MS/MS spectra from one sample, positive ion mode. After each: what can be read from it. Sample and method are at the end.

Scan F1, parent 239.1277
105.0336:100[C7H5O+ (loss of C6H14O3)] 163.0754:97[C10H11O2+ (loss of C3H8O2)] 106.0372:14 183.0291:6 109.0995:6 221.0139:5 209.0441:5 219.0782:4 218.0966:4
Interpretation: Likely formula C13H18O4 ([M+H]+, ion C13H19O4+). Likely class: Benzene and substituted derivatives. This scan alone may not settle the call. Elutes at 211 s.
Candidates for C13H18O4 [M+H]+, with the chance of each: 1-(2-hydroxypropoxy)propan-2-yl benzoate, CC(O)COCC(C)OC(=O)c1ccccc1 (30%); 3-(3-hydroxypropoxy)propyl benzoate, O=C(OCCCOCCCO)c1ccccc1 (11%); 2-(2-hydroxypropoxy)propyl benzoate, CC(O)COC(C)COC(=O)c1ccccc1 (5%); 1-(1-hydroxypropan-2-yloxy)propan-2-yl benzoate, CC(CO)OCC(C)OC(=O)c1ccccc1 (5%); 2-(1-hydroxypropan-2-yloxy)propyl benzoate, CC(CO)OC(C)COC(=O)c1ccccc1 (3%); not listed (46%)

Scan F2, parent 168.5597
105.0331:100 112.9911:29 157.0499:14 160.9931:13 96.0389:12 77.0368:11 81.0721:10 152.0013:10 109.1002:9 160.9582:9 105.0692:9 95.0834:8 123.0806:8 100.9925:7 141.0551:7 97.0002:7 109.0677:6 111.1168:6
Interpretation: Not annotated. Elutes at 217 s.

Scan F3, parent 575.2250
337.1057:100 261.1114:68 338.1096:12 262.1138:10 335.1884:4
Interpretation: Ion formula probably C31H36NaO9+. Elutes at 217 s.

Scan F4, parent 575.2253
337.1060:100[C20H17O5+] 261.1096:72[C13H18NaO4+] 338.1094:15 365.1390:10[C22H21O5+] 262.1148:7 127.1122:6[C8H15O+] 176.0791:6 573.3680:6 365.1869:5[C25H26NaO+] 335.1821:5[C17H28NaO5+] 335.2504:5 559.3502:5 195.1010:5[C11H15O3+] 308.1334:5 182.0981:5 291.1675:4 572.3575:4 233.0840:4
Interpretation: Ion formula probably C31H36NaO9+. Elutes at 218 s.

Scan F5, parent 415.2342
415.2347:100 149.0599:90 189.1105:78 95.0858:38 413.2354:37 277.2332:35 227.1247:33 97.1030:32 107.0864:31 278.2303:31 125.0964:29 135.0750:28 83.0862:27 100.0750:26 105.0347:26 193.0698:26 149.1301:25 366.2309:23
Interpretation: Ion formula probably C21H35O8+. This scan alone may not settle the call. Elutes at 219 s.

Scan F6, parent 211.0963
105.0331:100[C7H5O+ (loss of C4H10O3)] 149.0596:87[C9H9O2+ (loss of C2H6O2)] 150.0626:16 77.0400:12 84.9604:10 106.0389:8 151.1152:8 114.0539:7 157.1068:7 141.0991:6 170.0825:6 89.0612:6 124.9930:5 151.0368:5 175.0219:5 121.0335:5 80.9936:5 113.0630:5
Interpretation: Tentatively 2-(2-Hydroxyethoxy)ethyl benzoate, O=C(OCCOCCO)c1ccccc1 (C11H14O4, [M+H]+). Likely class: Benzene and substituted derivatives. This scan alone may not settle the call. Elutes at 220 s.
Candidates for C11H14O4 [M+H]+, with the chance of each: 2-(2-Hydroxyethoxy)ethyl benzoate, O=C(OCCOCCO)c1ccccc1 (66%); not listed (34%)

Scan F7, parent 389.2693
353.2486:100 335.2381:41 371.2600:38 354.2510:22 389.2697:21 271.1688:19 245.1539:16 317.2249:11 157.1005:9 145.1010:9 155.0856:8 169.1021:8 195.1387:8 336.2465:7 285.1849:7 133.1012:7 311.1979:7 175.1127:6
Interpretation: Composition C24H37O4+; not identified further. Elutes at 221 s.

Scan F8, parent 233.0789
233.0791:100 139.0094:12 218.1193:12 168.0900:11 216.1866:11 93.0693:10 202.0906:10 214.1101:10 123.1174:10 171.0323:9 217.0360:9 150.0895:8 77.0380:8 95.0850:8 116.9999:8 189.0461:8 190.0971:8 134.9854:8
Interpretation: Ion formula probably C11H14NaO4+. This scan alone may not settle the call. Elutes at 221 s.

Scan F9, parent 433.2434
227.1298:100 415.2327:92[C21H35O8+ (loss of H2O)] 245.1389:61[C12H21O5+ (loss of C9H16O4)] 125.0970:34[C8H13O+] 397.2251:24 189.1115:23[C9H17O4+] 171.1012:14[C9H15O3+] 97.1008:14[C7H13+] 416.2390:13 235.1338:8[C14H19O3+ (loss of C7H18O6)] 246.1430:7 398.2226:7 135.0799:6[C9H11O+] 107.0854:5[C8H11+] 79.0537:5[C6H7+] 123.0813:5[C8H11O+] 228.1334:5 83.0500:5[C5H7O+]
Interpretation: Composition C21H37O9+; not identified further. Likely class: Glycerolipids. Elutes at 221 s.

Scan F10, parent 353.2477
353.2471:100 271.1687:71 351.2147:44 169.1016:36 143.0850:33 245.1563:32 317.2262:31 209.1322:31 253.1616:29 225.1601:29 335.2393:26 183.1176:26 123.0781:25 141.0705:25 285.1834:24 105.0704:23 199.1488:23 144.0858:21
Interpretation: Ion formula probably C24H33O2+. May be an in-source fragment. Elutes at 221 s.

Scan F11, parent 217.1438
125.0965:100[C8H13O+ (loss of C3H8O3)] 217.1445:79[precursor] 97.1012:51[C7H13+ (loss of C4H8O4)] 153.0915:40[C9H13O2+ (loss of C2H8O2)] 135.0811:29[C9H11O+ (loss of C2H10O3)] 199.1341:27 171.1384:26[C10H19O2+ (loss of CH2O2)] 107.0864:21[C8H11+ (loss of C3H10O4)] 83.0853:17[C6H11+ (loss of C5H10O4)] 171.1016:11[C9H15O3+ (loss of C2H6O)] 189.1137:10 126.0999:9 93.0697:5[C7H9+ (loss of C4H12O4)] 143.1068:4[C8H15O2+ (loss of C3H6O2)]
Interpretation: Tentatively azelaic acid monoethyl ester, CCOC(=O)CCCCCCCC(=O)O (C11H20O4, [M+H]+). Elutes at 222 s.
Candidates for C11H20O4 [M+H]+, with the chance of each: azelaic acid monoethyl ester, CCOC(=O)CCCCCCCC(=O)O (55%); Undecanedioic acid, O=C(O)CCCCCCCCCC(=O)O (3%); not listed (42%)

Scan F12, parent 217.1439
125.0959:100[C8H13O+ (loss of C3H8O3)] 217.1443:71[precursor] 97.1015:38[C7H13+ (loss of C4H8O4)] 199.1343:35 153.0915:28[C9H13O2+ (loss of C2H8O2)] 107.0858:27[C8H11+ (loss of C3H10O4)] 171.1378:22[C10H19O2+ (loss of CH2O2)] 135.0801:18[C9H11O+ (loss of C2H10O3)] 83.0855:16[C6H11+ (loss of C5H10O4)] 171.1023:15[C9H15O3+ (loss of C2H6O)] 189.1125:11[C9H17O4+ (loss of C2H4)] 126.1005:7 143.1066:6[C8H15O2+ (loss of C3H6O2)] 93.0693:5[C7H9+ (loss of C4H12O4)] 98.1050:4
Interpretation: Tentatively azelaic acid monoethyl ester, CCOC(=O)CCCCCCCC(=O)O (C11H20O4, [M+H]+). Elutes at 223 s.
Candidates for C11H20O4 [M+H]+, with the chance of each: azelaic acid monoethyl ester, CCOC(=O)CCCCCCCC(=O)O (55%); Undecanedioic acid, O=C(O)CCCCCCCCCC(=O)O (3%); not listed (42%)

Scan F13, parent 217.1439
125.0967:100[C8H13O+ (loss of C3H8O3)] 217.1448:66[precursor] 97.1010:39[C7H13+ (loss of C4H8O4)] 153.0904:39[C9H13O2+ (loss of C2H8O2)] 199.1340:31 135.0806:27[C9H11O+ (loss of C2H10O3)] 107.0856:22[C8H11+ (loss of C3H10O4)] 171.1393:22 83.0855:19[C6H11+ (loss of C5H10O4)] 126.0982:12 171.1002:11 189.1107:11 93.0698:8[C7H9+ (loss of C4H12O4)] 98.1054:7 81.0695:6[C6H9+ (loss of C5H12O4)] 172.1385:5
Interpretation: Tentatively azelaic acid monoethyl ester, CCOC(=O)CCCCCCCC(=O)O (C11H20O4, [M+H]+). Elutes at 224 s.
Candidates for C11H20O4 [M+H]+, with the chance of each: azelaic acid monoethyl ester, CCOC(=O)CCCCCCCC(=O)O (54%); Undecanedioic acid, O=C(O)CCCCCCCCCC(=O)O (3%); not listed (43%)

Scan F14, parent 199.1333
125.0962:100[C8H13O+ (loss of C3H6O2)] 97.1005:67[C7H13+ (loss of C4H6O3)] 83.0853:32[C6H11+ (loss of C5H8O3)] 107.0854:24[C8H11+ (loss of C3H8O3)] 135.0819:17 98.1053:13 79.0557:11 153.0867:10 181.1263:10 171.1411:8 93.0674:8 96.0797:6 178.9803:6 115.9596:6 143.1099:6 161.0691:6 111.0364:6 94.0747:5
Interpretation: Composition C11H19O3+; not identified further. This scan alone may not settle the call. Elutes at 224 s.

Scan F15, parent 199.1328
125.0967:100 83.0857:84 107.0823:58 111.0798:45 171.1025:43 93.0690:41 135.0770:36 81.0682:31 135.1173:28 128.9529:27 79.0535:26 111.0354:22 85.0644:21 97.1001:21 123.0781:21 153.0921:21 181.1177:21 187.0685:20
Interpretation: Ion formula probably C11H19O3+. Some main peaks are unassigned, so the spectrum may be mixed. Elutes at 225 s.

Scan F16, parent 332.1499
149.0594:100[C9H9O2+ (loss of C9H13NO3)] 105.0324:26 150.0639:10 91.0544:6[C7H7+] 181.1089:5 99.0814:4[C6H11O+]
Interpretation: Composition C18H22NO5+; not identified further. This scan alone may not settle the call. Elutes at 227 s.

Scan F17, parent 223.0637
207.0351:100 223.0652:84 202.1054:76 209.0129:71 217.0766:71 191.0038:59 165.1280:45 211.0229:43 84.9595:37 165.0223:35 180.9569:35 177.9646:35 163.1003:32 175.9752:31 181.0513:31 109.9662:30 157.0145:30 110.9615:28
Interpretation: Ion formula probably C9H19S3+. This scan alone may not settle the call. Some main peaks are unassigned, so the spectrum may be mixed. Elutes at 231 s.

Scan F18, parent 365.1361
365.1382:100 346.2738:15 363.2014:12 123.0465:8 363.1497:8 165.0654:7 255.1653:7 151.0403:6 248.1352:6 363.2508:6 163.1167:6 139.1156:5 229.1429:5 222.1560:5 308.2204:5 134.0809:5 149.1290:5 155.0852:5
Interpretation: Low-mass fragments fit 165.0654 C8H9N2O2+, 155.0852 C12H11+, 134.0809 C5H12NO3+. Elutes at 232 s.

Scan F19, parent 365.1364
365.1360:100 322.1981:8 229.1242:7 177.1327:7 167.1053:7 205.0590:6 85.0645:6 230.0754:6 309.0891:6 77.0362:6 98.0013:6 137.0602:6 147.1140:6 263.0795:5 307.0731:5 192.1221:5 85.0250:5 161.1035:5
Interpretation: Ion formula probably C20H22NaO5+. This scan alone may not settle the call. Elutes at 234 s.

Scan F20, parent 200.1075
200.1073:100[precursor] 109.0522:24[C6H7NO+•] 108.0434:8[C6H6NO+ (loss of C7H8)] 106.0656:5[C7H8N+ (loss of C6H6O)] 107.0725:3[C7H9N+•] 185.0855:3 110.0575:3 184.0765:2[C12H10NO+ (loss of CH4)] 173.0486:2 155.0836:2 130.0688:1 125.0973:1 91.0551:1[C7H7+ (loss of C6H7NO)] 174.0943:1 155.0640:1 160.9880:1 166.0733:1 122.8642:1
Interpretation: Likely formula C13H13NO ([M+H]+, ion C13H14NO+). Likely class: Benzene and substituted derivatives. This scan alone may not settle the call. Elutes at 237 s.

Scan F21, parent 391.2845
355.2638:100[C24H35O2+ (loss of 2 H2O)] 356.2688:22 95.0860:11[C7H11+] 337.2556:8 145.1005:8[C11H13+] 159.1149:8 119.0844:7 161.1317:7[C12H17+] 213.1637:7[C16H21+ (loss of C8H18O4)] 373.2779:7 105.0683:7 93.0707:6[C7H9+] 171.1169:6[C13H15+] 121.0993:5 147.1154:5 133.1018:4[C10H13+] 157.1001:4 247.1752:4
Interpretation: [M+H-H2O]+ of C24H40O5; probably cholic acid, CC(CCC(=O)O)C1CCC2C3C(O)CC4CC(O)CCC4(C)C3CC(O)C12C or a near isomer. Likely class: Steroids and steroid derivatives. Elutes at 238 s.
Candidates, with the chance of each: cholic acid, CC(CCC(=O)O)C1CCC2C3C(O)CC4CC(O)CCC4(C)C3CC(O)C12C as [M+H-H2O]+ (35%); CC(CCC(=O)O)C1CCC2C3CCC4CC(O)CCC4(C)C34OC4CC12C as [M+H]+ (4%); 3beta-Hydroxy-11-oxo-5beta-cholan-24-oic Acid, CC(CCC(=O)O)C1CCC2C3CCC4CC(O)CCC4(C)C3C(=O)CC12C as [M+H]+ (4%); CC(CCC(=O)O)C1CCC2C3C(O)CC4CC(O)CCC4(C)C3C(O)CC12C as [M+H-H2O]+ (4%); 3alpha,12alpha,15alpha-Trihydroxy-5beta-cholan-24-oic Acid, CC(CCC(=O)O)C1CC(O)C2C3CCC4CC(O)CCC4(C)C3CC(O)C12C as [M+H-H2O]+ (4%); not listed (49%)

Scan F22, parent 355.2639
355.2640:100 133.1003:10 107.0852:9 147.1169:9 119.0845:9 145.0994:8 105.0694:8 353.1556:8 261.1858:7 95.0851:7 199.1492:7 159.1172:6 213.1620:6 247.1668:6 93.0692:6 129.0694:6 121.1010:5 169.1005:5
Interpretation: Composition C24H35O2+; not identified further. Elutes at 238 s.

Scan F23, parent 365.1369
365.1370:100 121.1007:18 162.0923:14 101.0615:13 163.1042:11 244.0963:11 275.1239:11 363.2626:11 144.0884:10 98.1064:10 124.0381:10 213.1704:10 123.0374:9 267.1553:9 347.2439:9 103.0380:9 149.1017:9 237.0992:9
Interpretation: Ion formula probably C20H22NaO5+. This scan alone may not settle the call. Elutes at 240 s.

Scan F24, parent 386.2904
386.2906:100[precursor] 183.1727:15 95.0857:14[C7H11+] 109.1005:14[C8H13+] 105.0703:11[C8H9+] 81.0692:10[C6H9+] 123.1163:7[C9H15+] 165.1628:6[C12H21+] 144.1024:5[C7H14NO2+] 85.0291:4[C4H5O2+] 93.0688:3 327.2139:2 145.0506:2 83.0850:2[C6H11+] 260.1274:2 115.0396:2[C5H7O3+] 320.7301:2 228.1997:2
Interpretation: Composition C21H40NO5+; not identified further. Elutes at 241 s.

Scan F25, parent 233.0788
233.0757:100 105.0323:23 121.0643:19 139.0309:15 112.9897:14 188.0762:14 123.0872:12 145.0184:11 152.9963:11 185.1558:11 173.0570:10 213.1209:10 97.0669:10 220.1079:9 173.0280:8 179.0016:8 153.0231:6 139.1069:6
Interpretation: Mass differences fit C2H4O2 to 173.0570. Low-mass fragments fit 121.0643 C8H9O+. Elutes at 241 s.

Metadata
Species: Homo sapiens
Acquired on: maXis
Extract: ethanol extraction
Material: stool
Recent antibiotic use: <1 week
Dataset: CMI - UVA Fecal Metabolomics 10.11.2018
Keywords: CMI, GNPS, Fecal, Metabolomics
Repository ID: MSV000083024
